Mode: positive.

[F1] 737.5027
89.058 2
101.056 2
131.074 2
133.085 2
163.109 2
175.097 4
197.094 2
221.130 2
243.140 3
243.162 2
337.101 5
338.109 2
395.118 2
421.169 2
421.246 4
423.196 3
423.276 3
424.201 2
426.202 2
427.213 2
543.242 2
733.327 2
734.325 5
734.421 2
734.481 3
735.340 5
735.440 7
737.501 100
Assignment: Ion formula probably C36H74NaO13+. Another ion of the same compound would help confirm this. Elutes at 4.3 min.

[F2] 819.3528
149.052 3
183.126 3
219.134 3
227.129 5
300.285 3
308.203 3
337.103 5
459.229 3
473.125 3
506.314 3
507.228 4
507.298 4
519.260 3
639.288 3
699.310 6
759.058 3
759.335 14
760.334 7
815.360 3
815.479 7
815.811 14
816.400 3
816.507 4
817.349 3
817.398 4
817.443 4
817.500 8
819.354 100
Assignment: Losses from the precursor: C2H4O2 to 759.335, C6H12O6 to 639.288. No formula scored well. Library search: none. Elutes at 4.3 min.

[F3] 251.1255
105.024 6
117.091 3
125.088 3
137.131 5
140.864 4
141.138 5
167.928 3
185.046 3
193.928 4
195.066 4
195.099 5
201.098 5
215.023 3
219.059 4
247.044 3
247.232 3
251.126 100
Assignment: Ion formula probably C12H20NaO4+. A better scan would help confirm this. Elutes at 4.3 min.

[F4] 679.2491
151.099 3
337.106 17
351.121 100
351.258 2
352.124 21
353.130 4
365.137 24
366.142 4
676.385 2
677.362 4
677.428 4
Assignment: Ion formula probably C38H40NaO10+. Elutes at 4.4 min.

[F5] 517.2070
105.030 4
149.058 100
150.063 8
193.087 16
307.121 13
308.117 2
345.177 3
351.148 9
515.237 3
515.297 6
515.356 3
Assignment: Ion formula probably C27H33O10+. Another ion of the same compound would help confirm this. Elutes at 4.4 min.
Annotated peaks: 149.058 C9H9O2+; 193.087 C11H13O3+

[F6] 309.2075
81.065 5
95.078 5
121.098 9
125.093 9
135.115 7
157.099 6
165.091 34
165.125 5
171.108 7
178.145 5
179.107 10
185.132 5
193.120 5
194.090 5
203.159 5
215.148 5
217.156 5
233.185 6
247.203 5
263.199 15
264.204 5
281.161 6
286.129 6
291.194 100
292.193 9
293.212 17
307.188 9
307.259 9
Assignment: Ion formula probably C18H29O4+. Elutes at 4.4 min.
Annotated peaks: 135.115 C10H15+; 165.091 C10H13O2+; 165.125 C11H17O+; 179.107 C11H15O2+; 193.120 C12H17O2+; 217.156 C15H21O+; 247.203 C17H27O+; 263.199 C17H27O2+; 291.194 C18H27O3+

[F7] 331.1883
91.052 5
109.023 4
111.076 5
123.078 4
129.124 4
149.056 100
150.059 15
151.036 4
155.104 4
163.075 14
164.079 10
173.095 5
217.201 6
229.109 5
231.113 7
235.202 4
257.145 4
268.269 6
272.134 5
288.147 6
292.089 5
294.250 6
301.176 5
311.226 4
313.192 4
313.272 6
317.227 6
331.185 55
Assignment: Ion formula probably C20H27O4+. A better scan would help confirm this. Much of the strong signal is not assigned to this ion. Elutes at 4.4 min.

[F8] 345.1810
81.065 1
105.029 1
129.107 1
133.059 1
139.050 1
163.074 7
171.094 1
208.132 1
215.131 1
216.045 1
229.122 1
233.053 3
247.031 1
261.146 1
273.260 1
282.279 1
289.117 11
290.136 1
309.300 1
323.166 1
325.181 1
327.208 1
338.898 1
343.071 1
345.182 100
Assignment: [M+Na]+ of C15H31O5P; best candidate, uncertain: butyl 3-dibutoxyphosphorylpropanoate, CCCCOC(=O)CCP(=O)(OCCCC)OCCCC. Class: Organic phosphonic acids and derivatives. Another ion of the same compound would help confirm this. Elutes at 4.4 min.
Annotated peaks: 163.074 C10H11O2+; 233.053 C7H15NaO5P+; 289.117 C11H23NaO5P+; 345.182 C15H31NaO5P+ (precursor)

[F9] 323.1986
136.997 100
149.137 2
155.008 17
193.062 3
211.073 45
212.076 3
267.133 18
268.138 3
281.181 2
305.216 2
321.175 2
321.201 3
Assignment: Ion formula probably C15H32O5P+. A better scan would help confirm this. Much of the strong signal is not assigned to this ion. Elutes at 4.4 min.

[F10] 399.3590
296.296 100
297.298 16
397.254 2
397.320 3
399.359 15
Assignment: [M+H]+ of C23H46N2O3; probably pendecamaine, CCCCCCCCCCCCCCCC(=O)NCCC[N+](C)(C)CC(=O)[O-] or a near isomer. Class: Carboxylic acids and derivatives. Elutes at 4.4 min.
Candidates for C23H46N2O3 [M+H]+, with the chance of each: 79% pendecamaine, CCCCCCCCCCCCCCCC(=O)NCCC[N+](C)(C)CC(=O)[O-]; 21% other
Annotated peaks: 296.296 C19H38NO+; 399.359 C23H47N2O3+ (precursor)

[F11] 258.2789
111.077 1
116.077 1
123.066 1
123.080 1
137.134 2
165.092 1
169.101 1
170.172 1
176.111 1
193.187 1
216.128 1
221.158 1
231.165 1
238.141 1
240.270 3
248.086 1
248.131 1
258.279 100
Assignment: Ion formula probably C16H36NO+. Elutes at 4.5 min.

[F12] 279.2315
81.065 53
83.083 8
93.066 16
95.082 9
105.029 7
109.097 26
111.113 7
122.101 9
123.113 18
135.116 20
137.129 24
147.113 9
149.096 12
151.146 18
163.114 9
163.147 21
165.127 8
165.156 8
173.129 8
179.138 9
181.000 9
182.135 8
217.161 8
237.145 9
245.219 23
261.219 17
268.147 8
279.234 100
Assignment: Composition C18H31O2+; not identified further. Elutes at 4.5 min.

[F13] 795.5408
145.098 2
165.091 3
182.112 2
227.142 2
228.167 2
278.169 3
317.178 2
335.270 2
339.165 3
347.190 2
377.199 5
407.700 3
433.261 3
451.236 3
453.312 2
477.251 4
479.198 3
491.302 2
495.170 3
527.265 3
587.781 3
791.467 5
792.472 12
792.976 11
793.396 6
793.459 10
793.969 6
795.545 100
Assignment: Composition C39H80NaO14+; not identified further. Another ion of the same compound would help confirm this. Elutes at 4.5 min.

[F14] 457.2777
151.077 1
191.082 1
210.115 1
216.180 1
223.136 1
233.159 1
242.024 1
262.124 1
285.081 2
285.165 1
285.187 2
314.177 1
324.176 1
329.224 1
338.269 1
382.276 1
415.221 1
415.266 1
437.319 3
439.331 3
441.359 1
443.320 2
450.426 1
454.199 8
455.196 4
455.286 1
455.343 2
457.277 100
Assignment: Ion formula probably C22H42NaO8+. Another ion of the same compound would help confirm this. Elutes at 4.5 min.

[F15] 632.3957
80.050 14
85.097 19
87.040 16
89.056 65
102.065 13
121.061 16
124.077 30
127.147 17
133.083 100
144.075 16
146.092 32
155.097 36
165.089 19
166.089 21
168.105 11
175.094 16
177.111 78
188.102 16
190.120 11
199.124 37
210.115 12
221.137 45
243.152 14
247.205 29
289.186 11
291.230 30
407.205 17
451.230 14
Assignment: Fragments with one fitting formula: 127.147 C9H19+, 80.050 C5H6N+. No formula scored well. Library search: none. Elutes at 4.5 min.

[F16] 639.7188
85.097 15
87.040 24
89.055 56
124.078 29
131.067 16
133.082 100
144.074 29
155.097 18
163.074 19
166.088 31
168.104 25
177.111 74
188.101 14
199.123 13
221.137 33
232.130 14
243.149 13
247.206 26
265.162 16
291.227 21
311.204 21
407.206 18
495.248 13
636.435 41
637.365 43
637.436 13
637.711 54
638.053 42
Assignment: No formula scored well. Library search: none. Elutes at 4.5 min.

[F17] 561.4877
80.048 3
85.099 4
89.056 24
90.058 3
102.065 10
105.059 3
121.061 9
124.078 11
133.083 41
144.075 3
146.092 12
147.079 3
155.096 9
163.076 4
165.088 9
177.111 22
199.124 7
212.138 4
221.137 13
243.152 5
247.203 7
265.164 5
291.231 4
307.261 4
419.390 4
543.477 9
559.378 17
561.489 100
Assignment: Ion formula probably C36H65O4+. A better scan would help confirm this. Elutes at 4.5 min.

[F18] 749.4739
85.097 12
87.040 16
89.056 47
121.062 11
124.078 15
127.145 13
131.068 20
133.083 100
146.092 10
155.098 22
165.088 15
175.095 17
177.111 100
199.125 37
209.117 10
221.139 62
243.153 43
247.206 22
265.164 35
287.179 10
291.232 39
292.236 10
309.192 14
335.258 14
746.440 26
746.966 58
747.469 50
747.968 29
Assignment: Ion formula probably C42H70O9P+. Elutes at 4.6 min.

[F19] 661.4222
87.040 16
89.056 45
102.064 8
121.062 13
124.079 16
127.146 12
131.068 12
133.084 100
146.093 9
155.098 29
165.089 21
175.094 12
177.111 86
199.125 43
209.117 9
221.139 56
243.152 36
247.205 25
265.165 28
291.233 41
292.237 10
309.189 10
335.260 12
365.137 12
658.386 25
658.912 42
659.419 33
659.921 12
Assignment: Fragments with one fitting formula: 127.146 C9H19+, 102.064 C3H8N3O+. No formula scored well. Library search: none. Elutes at 4.6 min.

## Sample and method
Species: Homo sapiens
MS platform: maXis
This injection: material: skin; clinical group: healthy
Title: DrugMetabolism
